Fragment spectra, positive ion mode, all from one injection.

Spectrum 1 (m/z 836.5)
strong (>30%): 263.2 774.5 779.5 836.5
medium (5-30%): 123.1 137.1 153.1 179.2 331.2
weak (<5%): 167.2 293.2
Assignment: Best ion formula, uncertain: C41H74NO16+. This ion alone may not settle the call. Elutes at 9.8 min.

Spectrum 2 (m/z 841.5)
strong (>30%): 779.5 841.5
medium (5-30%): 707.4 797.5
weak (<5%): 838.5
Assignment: C41H70NaO16+; most likely C41H70O16 as [M+Na]+. No structure assigned. Confidence 0.78. Elutes at 9.8 min.
Possible structures for C41H70O16 [M+Na]+ (probability): COC1CC(CC2OC(O)(C(O)C(=O)O)C(C)C(OC)C2(C)OC)OC2(OC(C)(C3CCC(C4CCC(C5OC(C)(O)C(C)C(O)C5C)O4)O3)C(OC)C2C)C1C (0.45); not listed (0.55)

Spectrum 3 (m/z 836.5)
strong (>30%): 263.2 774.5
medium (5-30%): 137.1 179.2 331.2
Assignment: Best ion formula, uncertain: C41H74NO16+. This ion alone may not settle the call. Elutes at 9.8 min.

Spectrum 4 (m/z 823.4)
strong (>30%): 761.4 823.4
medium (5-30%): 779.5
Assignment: Best ion formula, uncertain: C41H68NaO15+. Confidence 0.54. Elutes at 11.7 min.
Possible structures for C41H68O15 [M+Na]+ (probability): COC1CC(CC2OC(O)(C(O)C(=O)O)C(C)C(OC)C2(C)OC)OC2(OC(C)(C3C=CC(C4CCC(C(O)C(C)C=C(C)C(C)O)O4)O3)C(OC)C2C)C1C (in silico) (0.14); not listed (0.86)

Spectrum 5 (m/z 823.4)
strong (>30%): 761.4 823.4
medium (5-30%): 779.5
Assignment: Best ion formula, uncertain: C41H68NaO15+. Confidence 0.54. Elutes at 11.8 min.
Possible structures for C41H68O15 [M+Na]+ (probability): COC1CC(CC2OC(O)(C(O)C(=O)O)C(C)C(OC)C2(C)OC)OC2(OC(C)(C3C=CC(C4CCC(C(O)C(C)C=C(C)C(C)O)O4)O3)C(OC)C2C)C1C (in silico) (0.14); not listed (0.86)

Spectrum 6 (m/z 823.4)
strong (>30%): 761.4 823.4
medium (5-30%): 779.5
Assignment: Best ion formula, uncertain: C41H68NaO15+. Confidence 0.54. Elutes at 11.9 min.
Possible structures for C41H68O15 [M+Na]+ (probability): COC1CC(CC2OC(O)(C(O)C(=O)O)C(C)C(OC)C2(C)OC)OC2(OC(C)(C3C=CC(C4CCC(C(O)C(C)C=C(C)C(C)O)O4)O3)C(OC)C2C)C1C (in silico) (0.14); not listed (0.86)

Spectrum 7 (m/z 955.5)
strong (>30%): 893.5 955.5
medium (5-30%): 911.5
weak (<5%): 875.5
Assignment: [M+Na]+ of C47H80O18; probably COC1CCC(OC2C(C)C(C3CCC(C4CCC(C5(C)OC6(OC(CC7OC(O)(C(O)C(=O)O)C(C)C(O)C7(C)OC)CC(OC)C6C)C(C)C5OC)O4)O3)OC(C)(O)C2C)OC1C or a near isomer. Confidence 0.87. Elutes at 12.0 min.
Possible structures for C47H80O18 [M+Na]+ (probability): COC1CCC(OC2C(C)C(C3CCC(C4CCC(C5(C)OC6(OC(CC7OC(O)(C(O)C(=O)O)C(C)C(O)C7(C)OC)CC(OC)C6C)C(C)C5OC)O4)O3)OC(C)(O)C2C)OC1C (0.38); COC1CCC(OC2C(C)C(C3CCC(C4CCC(C5(C)OC6(OC(CC7OC(O)(C(O)C(=O)O)C(C)C(OC)C7(C)O)CC(OC)C6C)C(C)C5OC)O4)O3)OC(C)(O)C2C)OC1C (0.26); not listed (0.36)

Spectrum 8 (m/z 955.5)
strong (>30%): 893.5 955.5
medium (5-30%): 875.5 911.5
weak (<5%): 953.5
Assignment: [M+Na]+ of C47H80O18; probably COC1CCC(OC2C(C)C(C3CCC(C4CCC(C5(C)OC6(OC(CC7OC(O)(C(O)C(=O)O)C(C)C(O)C7(C)OC)CC(OC)C6C)C(C)C5OC)O4)O3)OC(C)(O)C2C)OC1C or a near isomer. Likely class: Organooxygen compounds. Confidence 0.87. Elutes at 12.1 min.
Possible structures for C47H80O18 [M+Na]+ (probability): COC1CCC(OC2C(C)C(C3CCC(C4CCC(C5(C)OC6(OC(CC7OC(O)(C(O)C(=O)O)C(C)C(O)C7(C)OC)CC(OC)C6C)C(C)C5OC)O4)O3)OC(C)(O)C2C)OC1C (0.38); COC1CCC(OC2C(C)C(C3CCC(C4CCC(C5(C)OC6(OC(CC7OC(O)(C(O)C(=O)O)C(C)C(OC)C7(C)O)CC(OC)C6C)C(C)C5OC)O4)O3)OC(C)(O)C2C)OC1C (0.26); not listed (0.36)

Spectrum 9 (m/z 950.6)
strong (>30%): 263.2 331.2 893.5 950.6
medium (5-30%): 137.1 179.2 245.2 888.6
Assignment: Best ion formula, uncertain: C47H84NO18+. This ion alone may not settle the call. Elutes at 12.1 min.

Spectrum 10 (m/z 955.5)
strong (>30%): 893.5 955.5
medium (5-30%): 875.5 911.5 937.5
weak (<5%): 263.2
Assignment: [M+Na]+ of C47H80O18; probably COC1CCC(OC2C(C)C(C3CCC(C4CCC(C5(C)OC6(OC(CC7OC(O)(C(O)C(=O)O)C(C)C(O)C7(C)OC)CC(OC)C6C)C(C)C5OC)O4)O3)OC(C)(O)C2C)OC1C or a near isomer. Confidence 0.87. Elutes at 12.1 min.
Possible structures for C47H80O18 [M+Na]+ (probability): COC1CCC(OC2C(C)C(C3CCC(C4CCC(C5(C)OC6(OC(CC7OC(O)(C(O)C(=O)O)C(C)C(O)C7(C)OC)CC(OC)C6C)C(C)C5OC)O4)O3)OC(C)(O)C2C)OC1C (0.38); COC1CCC(OC2C(C)C(C3CCC(C4CCC(C5(C)OC6(OC(CC7OC(O)(C(O)C(=O)O)C(C)C(OC)C7(C)O)CC(OC)C6C)C(C)C5OC)O4)O3)OC(C)(O)C2C)OC1C (0.26); not listed (0.36)

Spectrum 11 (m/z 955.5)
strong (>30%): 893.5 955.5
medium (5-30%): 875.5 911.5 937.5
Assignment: [M+Na]+ of C47H80O18; probably COC1CCC(OC2C(C)C(C3CCC(C4CCC(C5(C)OC6(OC(CC7OC(O)(C(O)C(=O)O)C(C)C(O)C7(C)OC)CC(OC)C6C)C(C)C5OC)O4)O3)OC(C)(O)C2C)OC1C or a near isomer. Confidence 0.87. Elutes at 12.1 min.
Possible structures for C47H80O18 [M+Na]+ (probability): COC1CCC(OC2C(C)C(C3CCC(C4CCC(C5(C)OC6(OC(CC7OC(O)(C(O)C(=O)O)C(C)C(O)C7(C)OC)CC(OC)C6C)C(C)C5OC)O4)O3)OC(C)(O)C2C)OC1C (0.38); COC1CCC(OC2C(C)C(C3CCC(C4CCC(C5(C)OC6(OC(CC7OC(O)(C(O)C(=O)O)C(C)C(OC)C7(C)O)CC(OC)C6C)C(C)C5OC)O4)O3)OC(C)(O)C2C)OC1C (0.26); not listed (0.36)

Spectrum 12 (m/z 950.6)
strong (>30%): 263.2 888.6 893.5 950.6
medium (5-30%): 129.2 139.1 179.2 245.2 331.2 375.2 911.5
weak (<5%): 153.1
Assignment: Best ion formula, uncertain: C47H84NO18+. This ion alone may not settle the call. Elutes at 12.1 min.

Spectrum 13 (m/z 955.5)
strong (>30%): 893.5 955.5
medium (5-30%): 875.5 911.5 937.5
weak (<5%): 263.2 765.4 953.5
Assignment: [M+Na]+ of C47H80O18; probably COC1CCC(OC2C(C)C(C3CCC(C4CCC(C5(C)OC6(OC(CC7OC(O)(C(O)C(=O)O)C(C)C(O)C7(C)OC)CC(OC)C6C)C(C)C5OC)O4)O3)OC(C)(O)C2C)OC1C or a near isomer. Likely class: Organooxygen compounds. Confidence 0.87. Elutes at 12.2 min.
Possible structures for C47H80O18 [M+Na]+ (probability): COC1CCC(OC2C(C)C(C3CCC(C4CCC(C5(C)OC6(OC(CC7OC(O)(C(O)C(=O)O)C(C)C(O)C7(C)OC)CC(OC)C6C)C(C)C5OC)O4)O3)OC(C)(O)C2C)OC1C (0.38); COC1CCC(OC2C(C)C(C3CCC(C4CCC(C5(C)OC6(OC(CC7OC(O)(C(O)C(=O)O)C(C)C(OC)C7(C)O)CC(OC)C6C)C(C)C5OC)O4)O3)OC(C)(O)C2C)OC1C (0.26); not listed (0.36)

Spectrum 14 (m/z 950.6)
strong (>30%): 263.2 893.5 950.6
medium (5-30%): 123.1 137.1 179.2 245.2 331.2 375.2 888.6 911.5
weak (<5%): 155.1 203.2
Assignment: Best ion formula, uncertain: C47H84NO18+. This ion alone may not settle the call. Elutes at 12.2 min.

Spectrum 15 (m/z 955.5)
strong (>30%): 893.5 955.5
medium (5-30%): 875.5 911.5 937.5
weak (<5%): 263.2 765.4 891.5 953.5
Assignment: [M+Na]+ of C47H80O18; probably COC1CCC(OC2C(C)C(C3CCC(C4CCC(C5(C)OC6(OC(CC7OC(O)(C(O)C(=O)O)C(C)C(O)C7(C)OC)CC(OC)C6C)C(C)C5OC)O4)O3)OC(C)(O)C2C)OC1C or a near isomer. Confidence 0.87. Elutes at 12.2 min.
Possible structures for C47H80O18 [M+Na]+ (probability): COC1CCC(OC2C(C)C(C3CCC(C4CCC(C5(C)OC6(OC(CC7OC(O)(C(O)C(=O)O)C(C)C(O)C7(C)OC)CC(OC)C6C)C(C)C5OC)O4)O3)OC(C)(O)C2C)OC1C (0.38); COC1CCC(OC2C(C)C(C3CCC(C4CCC(C5(C)OC6(OC(CC7OC(O)(C(O)C(=O)O)C(C)C(OC)C7(C)O)CC(OC)C6C)C(C)C5OC)O4)O3)OC(C)(O)C2C)OC1C (0.26); not listed (0.36)

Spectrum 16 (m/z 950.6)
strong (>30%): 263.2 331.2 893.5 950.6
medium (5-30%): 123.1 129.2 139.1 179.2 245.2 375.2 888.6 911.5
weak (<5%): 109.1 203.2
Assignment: Best ion formula, uncertain: C47H84NO18+. This ion alone may not settle the call. Elutes at 12.2 min.

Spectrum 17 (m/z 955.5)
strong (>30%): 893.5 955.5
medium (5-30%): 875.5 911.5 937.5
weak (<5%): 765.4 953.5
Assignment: [M+Na]+ of C47H80O18; probably COC1CCC(OC2C(C)C(C3CCC(C4CCC(C5(C)OC6(OC(CC7OC(O)(C(O)C(=O)O)C(C)C(O)C7(C)OC)CC(OC)C6C)C(C)C5OC)O4)O3)OC(C)(O)C2C)OC1C or a near isomer. Confidence 0.87. Elutes at 12.2 min.
Possible structures for C47H80O18 [M+Na]+ (probability): COC1CCC(OC2C(C)C(C3CCC(C4CCC(C5(C)OC6(OC(CC7OC(O)(C(O)C(=O)O)C(C)C(O)C7(C)OC)CC(OC)C6C)C(C)C5OC)O4)O3)OC(C)(O)C2C)OC1C (0.38); COC1CCC(OC2C(C)C(C3CCC(C4CCC(C5(C)OC6(OC(CC7OC(O)(C(O)C(=O)O)C(C)C(OC)C7(C)O)CC(OC)C6C)C(C)C5OC)O4)O3)OC(C)(O)C2C)OC1C (0.26); not listed (0.36)

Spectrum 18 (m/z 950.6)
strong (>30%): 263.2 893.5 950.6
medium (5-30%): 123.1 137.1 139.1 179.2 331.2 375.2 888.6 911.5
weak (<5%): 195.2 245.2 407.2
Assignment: Best ion formula, uncertain: C47H84NO18+. This ion alone may not settle the call. Elutes at 12.2 min.

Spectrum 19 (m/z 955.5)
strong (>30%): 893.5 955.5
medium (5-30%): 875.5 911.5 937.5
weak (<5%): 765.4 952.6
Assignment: [M+Na]+ of C47H80O18; probably COC1CCC(OC2C(C)C(C3CCC(C4CCC(C5(C)OC6(OC(CC7OC(O)(C(O)C(=O)O)C(C)C(O)C7(C)OC)CC(OC)C6C)C(C)C5OC)O4)O3)OC(C)(O)C2C)OC1C or a near isomer. Likely class: Organooxygen compounds. Confidence 0.87. Elutes at 12.2 min.
Possible structures for C47H80O18 [M+Na]+ (probability): COC1CCC(OC2C(C)C(C3CCC(C4CCC(C5(C)OC6(OC(CC7OC(O)(C(O)C(=O)O)C(C)C(O)C7(C)OC)CC(OC)C6C)C(C)C5OC)O4)O3)OC(C)(O)C2C)OC1C (0.38); COC1CCC(OC2C(C)C(C3CCC(C4CCC(C5(C)OC6(OC(CC7OC(O)(C(O)C(=O)O)C(C)C(OC)C7(C)O)CC(OC)C6C)C(C)C5OC)O4)O3)OC(C)(O)C2C)OC1C (0.26); not listed (0.36)

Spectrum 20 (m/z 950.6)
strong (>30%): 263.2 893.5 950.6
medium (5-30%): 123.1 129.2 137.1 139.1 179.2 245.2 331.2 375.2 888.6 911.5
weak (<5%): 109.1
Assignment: Best ion formula, uncertain: C47H84NO18+. This ion alone may not settle the call. Elutes at 12.2 min.

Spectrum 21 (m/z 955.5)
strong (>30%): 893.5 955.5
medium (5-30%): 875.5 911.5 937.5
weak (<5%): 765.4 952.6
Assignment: [M+Na]+ of C47H80O18; probably COC1CCC(OC2C(C)C(C3CCC(C4CCC(C5(C)OC6(OC(CC7OC(O)(C(O)C(=O)O)C(C)C(O)C7(C)OC)CC(OC)C6C)C(C)C5OC)O4)O3)OC(C)(O)C2C)OC1C or a near isomer. Likely class: Organooxygen compounds. Confidence 0.87. Elutes at 12.2 min.
Possible structures for C47H80O18 [M+Na]+ (probability): COC1CCC(OC2C(C)C(C3CCC(C4CCC(C5(C)OC6(OC(CC7OC(O)(C(O)C(=O)O)C(C)C(O)C7(C)OC)CC(OC)C6C)C(C)C5OC)O4)O3)OC(C)(O)C2C)OC1C (0.38); COC1CCC(OC2C(C)C(C3CCC(C4CCC(C5(C)OC6(OC(CC7OC(O)(C(O)C(=O)O)C(C)C(OC)C7(C)O)CC(OC)C6C)C(C)C5OC)O4)O3)OC(C)(O)C2C)OC1C (0.26); not listed (0.36)

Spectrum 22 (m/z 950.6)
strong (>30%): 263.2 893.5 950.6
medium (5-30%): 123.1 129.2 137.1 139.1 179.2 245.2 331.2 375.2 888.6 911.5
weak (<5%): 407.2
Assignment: Best ion formula, uncertain: C47H84NO18+. This ion alone may not settle the call. Elutes at 12.2 min.

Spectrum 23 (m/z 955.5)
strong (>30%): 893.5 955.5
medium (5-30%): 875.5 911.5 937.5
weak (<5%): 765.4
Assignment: [M+Na]+ of C47H80O18; probably COC1CCC(OC2C(C)C(C3CCC(C4CCC(C5(C)OC6(OC(CC7OC(O)(C(O)C(=O)O)C(C)C(O)C7(C)OC)CC(OC)C6C)C(C)C5OC)O4)O3)OC(C)(O)C2C)OC1C or a near isomer. Likely class: Organooxygen compounds. Confidence 0.87. Elutes at 12.3 min.
Possible structures for C47H80O18 [M+Na]+ (probability): COC1CCC(OC2C(C)C(C3CCC(C4CCC(C5(C)OC6(OC(CC7OC(O)(C(O)C(=O)O)C(C)C(O)C7(C)OC)CC(OC)C6C)C(C)C5OC)O4)O3)OC(C)(O)C2C)OC1C (0.38); COC1CCC(OC2C(C)C(C3CCC(C4CCC(C5(C)OC6(OC(CC7OC(O)(C(O)C(=O)O)C(C)C(OC)C7(C)O)CC(OC)C6C)C(C)C5OC)O4)O3)OC(C)(O)C2C)OC1C (0.26); not listed (0.36)

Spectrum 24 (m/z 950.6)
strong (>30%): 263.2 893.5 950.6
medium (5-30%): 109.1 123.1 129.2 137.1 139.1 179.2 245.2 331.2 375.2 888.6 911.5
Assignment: Best ion formula, uncertain: C47H84NO18+. This ion alone may not settle the call. Elutes at 12.3 min.

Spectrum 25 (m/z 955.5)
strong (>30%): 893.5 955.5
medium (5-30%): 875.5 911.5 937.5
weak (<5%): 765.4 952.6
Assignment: [M+Na]+ of C47H80O18; probably COC1CCC(OC2C(C)C(C3CCC(C4CCC(C5(C)OC6(OC(CC7OC(O)(C(O)C(=O)O)C(C)C(O)C7(C)OC)CC(OC)C6C)C(C)C5OC)O4)O3)OC(C)(O)C2C)OC1C or a near isomer. Likely class: Organooxygen compounds. Confidence 0.87. Elutes at 12.3 min.
Possible structures for C47H80O18 [M+Na]+ (probability): COC1CCC(OC2C(C)C(C3CCC(C4CCC(C5(C)OC6(OC(CC7OC(O)(C(O)C(=O)O)C(C)C(O)C7(C)OC)CC(OC)C6C)C(C)C5OC)O4)O3)OC(C)(O)C2C)OC1C (0.38); COC1CCC(OC2C(C)C(C3CCC(C4CCC(C5(C)OC6(OC(CC7OC(O)(C(O)C(=O)O)C(C)C(OC)C7(C)O)CC(OC)C6C)C(C)C5OC)O4)O3)OC(C)(O)C2C)OC1C (0.26); not listed (0.36)

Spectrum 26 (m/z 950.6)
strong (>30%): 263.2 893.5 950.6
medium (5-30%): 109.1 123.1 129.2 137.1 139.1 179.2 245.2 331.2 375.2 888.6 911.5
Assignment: Best ion formula, uncertain: C47H84NO18+. This ion alone may not settle the call. Elutes at 12.3 min.

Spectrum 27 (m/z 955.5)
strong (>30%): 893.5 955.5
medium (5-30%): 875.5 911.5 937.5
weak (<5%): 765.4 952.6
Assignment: [M+Na]+ of C47H80O18; probably COC1CCC(OC2C(C)C(C3CCC(C4CCC(C5(C)OC6(OC(CC7OC(O)(C(O)C(=O)O)C(C)C(O)C7(C)OC)CC(OC)C6C)C(C)C5OC)O4)O3)OC(C)(O)C2C)OC1C or a near isomer. Likely class: Organooxygen compounds. Confidence 0.87. Elutes at 12.3 min.
Possible structures for C47H80O18 [M+Na]+ (probability): COC1CCC(OC2C(C)C(C3CCC(C4CCC(C5(C)OC6(OC(CC7OC(O)(C(O)C(=O)O)C(C)C(O)C7(C)OC)CC(OC)C6C)C(C)C5OC)O4)O3)OC(C)(O)C2C)OC1C (0.38); COC1CCC(OC2C(C)C(C3CCC(C4CCC(C5(C)OC6(OC(CC7OC(O)(C(O)C(=O)O)C(C)C(OC)C7(C)O)CC(OC)C6C)C(C)C5OC)O4)O3)OC(C)(O)C2C)OC1C (0.26); not listed (0.36)

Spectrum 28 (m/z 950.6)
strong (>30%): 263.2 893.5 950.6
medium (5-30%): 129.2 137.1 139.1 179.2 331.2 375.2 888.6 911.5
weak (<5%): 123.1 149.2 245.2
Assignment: Best ion formula, uncertain: C47H84NO18+. This ion alone may not settle the call. Elutes at 12.3 min.

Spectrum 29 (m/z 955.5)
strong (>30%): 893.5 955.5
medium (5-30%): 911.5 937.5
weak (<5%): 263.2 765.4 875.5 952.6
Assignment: [M+Na]+ of C47H80O18; probably COC1CCC(OC2C(C)C(C3CCC(C4CCC(C5(C)OC6(OC(CC7OC(O)(C(O)C(=O)O)C(C)C(O)C7(C)OC)CC(OC)C6C)C(C)C5OC)O4)O3)OC(C)(O)C2C)OC1C or a near isomer. Likely class: Organooxygen compounds. Confidence 0.87. Elutes at 12.4 min.
Possible structures for C47H80O18 [M+Na]+ (probability): COC1CCC(OC2C(C)C(C3CCC(C4CCC(C5(C)OC6(OC(CC7OC(O)(C(O)C(=O)O)C(C)C(O)C7(C)OC)CC(OC)C6C)C(C)C5OC)O4)O3)OC(C)(O)C2C)OC1C (0.38); COC1CCC(OC2C(C)C(C3CCC(C4CCC(C5(C)OC6(OC(CC7OC(O)(C(O)C(=O)O)C(C)C(OC)C7(C)O)CC(OC)C6C)C(C)C5OC)O4)O3)OC(C)(O)C2C)OC1C (0.26); not listed (0.36)

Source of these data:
Source: Streptomyces sp.
Preparation in this study: Culture filtrate by C18 SPE (20-100% acetonitrile steps) plus methanol extract of cell pellet, combined, dried; UHPLC-MS/MS positive mode on Bruker ImpactII Qq-TOF.
Sample: strain: SCSIO 001680 (strain 63); medium: SM10; time: 12 days; material: culture supernatant and cell pellet extract; method: positive mode LC-MS/MS
Project: Streptomyces sp. SCSIO 001680 associated with nudibranch
Keywords: streptomyces metablom
MassIVE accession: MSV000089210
